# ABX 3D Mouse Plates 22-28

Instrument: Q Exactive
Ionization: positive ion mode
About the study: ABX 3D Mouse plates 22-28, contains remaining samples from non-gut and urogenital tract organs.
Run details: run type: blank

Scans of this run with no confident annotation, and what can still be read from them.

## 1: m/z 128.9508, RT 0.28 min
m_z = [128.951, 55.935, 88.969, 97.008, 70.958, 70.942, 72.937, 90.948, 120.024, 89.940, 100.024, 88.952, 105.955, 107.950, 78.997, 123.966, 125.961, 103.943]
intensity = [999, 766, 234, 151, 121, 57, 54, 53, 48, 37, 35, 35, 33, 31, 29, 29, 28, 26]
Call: Reads as inorganic or metal-containing ion.

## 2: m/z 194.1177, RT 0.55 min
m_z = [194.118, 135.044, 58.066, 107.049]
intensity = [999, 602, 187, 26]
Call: Tentatively (4-carboxyphenyl)methyl-trimethylazanium, C[N+](C)(C)Cc1ccc(C(=O)O)cc1 (C11H16NO2, [M]+).
Structure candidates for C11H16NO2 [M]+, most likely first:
0.58 (4-carboxyphenyl)methyl-trimethylazanium, C[N+](C)(C)Cc1ccc(C(=O)O)cc1
0.06 (3-carboxyphenyl)methyl-trimethylazanium, C[N+](C)(C)Cc1cccc(C(=O)O)c1
0.36 other
Peak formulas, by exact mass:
58.066 C3H8N+
107.049 C7H7O+ (loss of C4H9NO)
135.044 C8H7O2+ (loss of C3H9N)
194.118 C11H16NO2+ (precursor)

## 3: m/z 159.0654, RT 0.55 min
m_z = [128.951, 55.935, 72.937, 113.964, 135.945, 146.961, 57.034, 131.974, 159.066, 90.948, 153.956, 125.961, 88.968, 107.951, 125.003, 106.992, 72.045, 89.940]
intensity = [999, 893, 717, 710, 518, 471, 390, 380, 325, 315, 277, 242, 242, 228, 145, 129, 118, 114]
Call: Tentative composition C7H11O4+. A better scan would help confirm this. Some main peaks are unassigned, so the spectrum may be mixed.

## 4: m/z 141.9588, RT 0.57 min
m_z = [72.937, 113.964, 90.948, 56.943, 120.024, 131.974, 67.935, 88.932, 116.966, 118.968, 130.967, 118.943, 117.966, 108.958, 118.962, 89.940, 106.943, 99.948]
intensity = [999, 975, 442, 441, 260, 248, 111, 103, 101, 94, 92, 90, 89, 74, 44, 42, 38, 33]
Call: Reads as inorganic or metal-containing ion.

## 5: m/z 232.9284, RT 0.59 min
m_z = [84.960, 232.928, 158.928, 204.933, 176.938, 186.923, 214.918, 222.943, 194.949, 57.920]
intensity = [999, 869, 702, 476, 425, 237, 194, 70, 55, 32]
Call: Reads as inorganic or metal-containing ion.

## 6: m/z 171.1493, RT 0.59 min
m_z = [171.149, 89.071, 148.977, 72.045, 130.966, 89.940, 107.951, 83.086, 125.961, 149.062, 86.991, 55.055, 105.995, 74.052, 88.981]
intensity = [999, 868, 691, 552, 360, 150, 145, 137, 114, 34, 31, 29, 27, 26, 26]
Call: Tentatively 3-Cyclohexyl-1,1-dimethylurea, CN(C)C(=O)NC1CCCCC1 (C9H18N2O, [M+H]+).
Structure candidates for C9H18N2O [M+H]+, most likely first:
0.60 3-Cyclohexyl-1,1-dimethylurea, CN(C)C(=O)NC1CCCCC1
0.40 other
Peak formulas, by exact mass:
72.045 C3H6NO+ (loss of C6H13N)
83.086 C6H11+ (loss of C3H8N2O)
89.071 C3H9N2O+ (loss of C6H10)
171.149 C9H19N2O+ (precursor)

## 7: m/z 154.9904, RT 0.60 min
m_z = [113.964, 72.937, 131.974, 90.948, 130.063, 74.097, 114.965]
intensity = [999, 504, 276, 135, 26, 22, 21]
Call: Reads as inorganic or metal-containing ion.

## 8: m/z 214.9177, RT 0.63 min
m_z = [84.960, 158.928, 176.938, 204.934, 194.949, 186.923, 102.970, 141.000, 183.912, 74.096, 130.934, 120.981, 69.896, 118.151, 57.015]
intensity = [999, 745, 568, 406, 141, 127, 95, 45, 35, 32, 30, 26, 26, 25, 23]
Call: Reads as inorganic or metal-containing ion.

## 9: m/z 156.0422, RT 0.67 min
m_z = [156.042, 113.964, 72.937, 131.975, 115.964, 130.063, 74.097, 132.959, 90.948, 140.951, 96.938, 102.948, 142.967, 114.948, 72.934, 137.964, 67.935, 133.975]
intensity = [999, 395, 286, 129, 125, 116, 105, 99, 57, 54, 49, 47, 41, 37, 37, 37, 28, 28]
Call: Reads as inorganic or metal-containing ion. A better scan would help confirm this.

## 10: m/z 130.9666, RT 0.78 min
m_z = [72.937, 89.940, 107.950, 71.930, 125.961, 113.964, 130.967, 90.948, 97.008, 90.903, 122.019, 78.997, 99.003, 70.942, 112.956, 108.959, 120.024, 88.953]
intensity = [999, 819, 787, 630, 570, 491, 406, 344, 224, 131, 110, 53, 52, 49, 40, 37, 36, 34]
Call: Reads as iron adduct ion (FeC2H5NO2+).

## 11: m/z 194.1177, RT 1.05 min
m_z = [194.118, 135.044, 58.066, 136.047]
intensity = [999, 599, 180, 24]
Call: Tentatively (4-carboxyphenyl)methyl-trimethylazanium, C[N+](C)(C)Cc1ccc(C(=O)O)cc1 (C11H16NO2, [M]+).
Structure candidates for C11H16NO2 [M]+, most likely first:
0.58 (4-carboxyphenyl)methyl-trimethylazanium, C[N+](C)(C)Cc1ccc(C(=O)O)cc1
0.06 (3-carboxyphenyl)methyl-trimethylazanium, C[N+](C)(C)Cc1cccc(C(=O)O)c1
0.36 other
Peak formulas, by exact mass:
58.066 C3H8N+
135.044 C8H7O2+ (loss of C3H9N)
194.118 C11H16NO2+ (precursor)

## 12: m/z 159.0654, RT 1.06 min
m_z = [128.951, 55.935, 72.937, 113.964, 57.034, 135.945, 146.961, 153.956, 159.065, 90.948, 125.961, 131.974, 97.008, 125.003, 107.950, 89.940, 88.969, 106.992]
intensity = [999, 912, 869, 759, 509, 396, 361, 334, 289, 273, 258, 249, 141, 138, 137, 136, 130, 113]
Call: Tentative composition C7H11O4+. A better scan would help confirm this. Some main peaks are unassigned, so the spectrum may be mixed.

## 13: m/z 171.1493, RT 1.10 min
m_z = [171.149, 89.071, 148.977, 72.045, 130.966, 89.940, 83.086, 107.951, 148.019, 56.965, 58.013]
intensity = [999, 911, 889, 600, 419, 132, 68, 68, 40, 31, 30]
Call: Tentatively 3-Cyclohexyl-1,1-dimethylurea, CN(C)C(=O)NC1CCCCC1 (C9H18N2O, [M+H]+).
Structure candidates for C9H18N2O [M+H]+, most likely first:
0.59 3-Cyclohexyl-1,1-dimethylurea, CN(C)C(=O)NC1CCCCC1
0.41 other
Peak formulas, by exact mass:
72.045 C3H6NO+ (loss of C6H13N)
83.086 C6H11+ (loss of C3H8N2O)
89.071 C3H9N2O+ (loss of C6H10)
171.149 C9H19N2O+ (precursor)

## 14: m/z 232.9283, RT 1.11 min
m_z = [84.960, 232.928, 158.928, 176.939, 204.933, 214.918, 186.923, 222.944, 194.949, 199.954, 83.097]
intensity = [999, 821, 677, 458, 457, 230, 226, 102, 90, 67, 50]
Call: Reads as inorganic or metal-containing ion.

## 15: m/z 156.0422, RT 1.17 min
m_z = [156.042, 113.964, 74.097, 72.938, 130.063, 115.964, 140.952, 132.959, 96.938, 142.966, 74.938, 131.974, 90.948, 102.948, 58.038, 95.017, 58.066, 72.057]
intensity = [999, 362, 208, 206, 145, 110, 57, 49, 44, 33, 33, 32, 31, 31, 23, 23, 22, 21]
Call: Reads as inorganic or metal-containing ion. A better scan would help confirm this.
